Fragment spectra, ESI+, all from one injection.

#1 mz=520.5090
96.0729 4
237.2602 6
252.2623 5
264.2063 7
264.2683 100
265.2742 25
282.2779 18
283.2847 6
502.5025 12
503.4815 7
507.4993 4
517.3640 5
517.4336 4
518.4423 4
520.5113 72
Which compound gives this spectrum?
Composition C34H66NO2+; not identified further. This scan alone may not settle the call. Elutes at 9.9 min.
Peak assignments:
m/z 264.2683 C18H34N+
m/z 282.2779 C18H36NO+
m/z 503.4815 C34H63O2+ loss of NH3
m/z 520.5113 C34H66NO2+ (precursor)

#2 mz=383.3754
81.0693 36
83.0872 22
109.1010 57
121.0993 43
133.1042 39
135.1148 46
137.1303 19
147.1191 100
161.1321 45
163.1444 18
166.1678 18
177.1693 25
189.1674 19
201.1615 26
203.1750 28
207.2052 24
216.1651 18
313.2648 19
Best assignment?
Fragments with one fitting formula: 163.1444 C7H19N2O2+, 161.1321 C12H17+, 109.1010 C8H13+, 81.0693 C6H9+. Elutes at 10.0 min.

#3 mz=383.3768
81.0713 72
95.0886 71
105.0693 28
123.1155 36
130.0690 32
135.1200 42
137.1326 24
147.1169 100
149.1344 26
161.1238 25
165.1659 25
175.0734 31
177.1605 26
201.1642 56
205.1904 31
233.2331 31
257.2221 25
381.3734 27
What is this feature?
Fragments with one fitting formula: 147.1169 C11H15+, 137.1326 C10H17+, 105.0693 C8H9+. Elutes at 10.0 min.

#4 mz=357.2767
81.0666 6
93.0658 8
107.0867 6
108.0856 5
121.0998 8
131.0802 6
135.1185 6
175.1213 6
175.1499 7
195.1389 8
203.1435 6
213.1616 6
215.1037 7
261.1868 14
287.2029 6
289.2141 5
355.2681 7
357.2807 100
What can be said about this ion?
Losses from the precursor: C5H8 to 289.2141. Elutes at 10.0 min.

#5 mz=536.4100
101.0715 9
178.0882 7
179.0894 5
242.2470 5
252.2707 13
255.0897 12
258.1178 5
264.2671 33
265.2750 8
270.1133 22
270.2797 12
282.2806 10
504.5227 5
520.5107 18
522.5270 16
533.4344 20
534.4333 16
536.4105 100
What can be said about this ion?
Ion formula probably C35H54NO3+. This scan alone may not settle the call. Elutes at 10.1 min.

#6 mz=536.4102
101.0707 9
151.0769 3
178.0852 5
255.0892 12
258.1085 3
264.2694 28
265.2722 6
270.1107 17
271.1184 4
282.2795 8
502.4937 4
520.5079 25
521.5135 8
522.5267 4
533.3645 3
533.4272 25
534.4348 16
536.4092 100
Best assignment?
Ion formula probably C35H54NO3+. This scan alone may not settle the call. Elutes at 10.1 min.

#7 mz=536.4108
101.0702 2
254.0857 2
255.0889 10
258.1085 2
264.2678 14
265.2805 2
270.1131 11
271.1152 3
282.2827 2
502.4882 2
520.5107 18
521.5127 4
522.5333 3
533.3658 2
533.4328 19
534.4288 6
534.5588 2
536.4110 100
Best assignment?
Ion formula probably C35H54NO3+. This scan alone may not settle the call. Elutes at 10.1 min.

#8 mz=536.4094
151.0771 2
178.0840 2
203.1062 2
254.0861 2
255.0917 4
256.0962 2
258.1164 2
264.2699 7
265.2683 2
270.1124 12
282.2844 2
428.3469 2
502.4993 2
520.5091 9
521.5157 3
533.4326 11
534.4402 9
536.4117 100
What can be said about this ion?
C35H54NO3+; most likely C35H53NO3 as [M+H]+. No structure assigned. Elutes at 10.1 min.

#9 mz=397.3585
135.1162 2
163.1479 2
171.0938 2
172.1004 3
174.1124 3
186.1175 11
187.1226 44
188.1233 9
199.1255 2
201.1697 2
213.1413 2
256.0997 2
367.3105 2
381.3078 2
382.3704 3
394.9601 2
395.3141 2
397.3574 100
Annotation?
Ion formula probably C27H45N2+. Elutes at 10.1 min.
Peak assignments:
m/z 135.1162 C10H15+
m/z 163.1479 C12H19+
m/z 187.1226 C12H15N2+
m/z 367.3105 C25H39N2+ loss of C2H6
m/z 397.3574 C27H45N2+ (precursor)

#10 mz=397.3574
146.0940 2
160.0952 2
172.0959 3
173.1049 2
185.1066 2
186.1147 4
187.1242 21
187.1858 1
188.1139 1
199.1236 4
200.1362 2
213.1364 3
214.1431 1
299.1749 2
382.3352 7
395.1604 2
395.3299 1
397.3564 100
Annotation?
Ion formula probably C27H45N2+. Elutes at 10.1 min.

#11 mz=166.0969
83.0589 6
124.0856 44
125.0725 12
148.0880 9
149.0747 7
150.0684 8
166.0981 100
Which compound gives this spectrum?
Ion formula probably C8H12N3O+. This scan alone may not settle the call. Elutes at 10.1 min.

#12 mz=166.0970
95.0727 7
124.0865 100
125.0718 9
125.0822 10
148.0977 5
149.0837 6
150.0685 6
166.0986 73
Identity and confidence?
C8H12N3O+; most likely C8H11N3O as [M+H]+. No structure assigned. This scan alone may not settle the call. Elutes at 10.1 min.
Peak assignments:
m/z 124.0865 C6H10N3+ loss of C2H2O
m/z 125.0718 C6H9N2O+ loss of C2H3N
m/z 166.0986 C8H12N3O+ (precursor)
Structure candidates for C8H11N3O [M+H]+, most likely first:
N-(2,5-dimethylpyrimidin-4-yl)acetamide, CC(=O)Nc1nc(C)ncc1C (in silico) (0.07)
CC(=O)Nc1cnc(C)nc1C (in silico) (0.03)
CC(=O)Nc1nc(C)cnc1C (in silico) (0.03)
other (0.87)

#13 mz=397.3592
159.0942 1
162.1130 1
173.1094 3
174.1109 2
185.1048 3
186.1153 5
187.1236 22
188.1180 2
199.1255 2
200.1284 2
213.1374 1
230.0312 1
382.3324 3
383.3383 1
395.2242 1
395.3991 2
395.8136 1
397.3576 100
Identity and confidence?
Tentative formulas, best first: C27H45N2+, score 0.17. Elutes at 10.1 min.

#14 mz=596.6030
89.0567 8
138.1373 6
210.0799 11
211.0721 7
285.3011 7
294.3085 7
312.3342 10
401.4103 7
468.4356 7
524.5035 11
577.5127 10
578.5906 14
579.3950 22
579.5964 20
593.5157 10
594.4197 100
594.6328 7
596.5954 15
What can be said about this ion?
Losses from the precursor: H2O to 578.5906. Elutes at 10.2 min.

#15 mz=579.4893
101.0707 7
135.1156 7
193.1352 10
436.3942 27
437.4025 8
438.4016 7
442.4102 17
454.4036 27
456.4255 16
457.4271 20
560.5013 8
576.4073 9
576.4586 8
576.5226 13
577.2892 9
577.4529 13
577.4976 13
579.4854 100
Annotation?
Ion formula probably C38H63N2O2+. Elutes at 10.2 min.

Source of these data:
Species: Homo sapiens
Mass spectrometer: maXis impact HD
This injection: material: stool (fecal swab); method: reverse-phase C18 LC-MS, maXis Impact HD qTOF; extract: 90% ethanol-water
Study: American Gut Phase 1 - Metabolomics
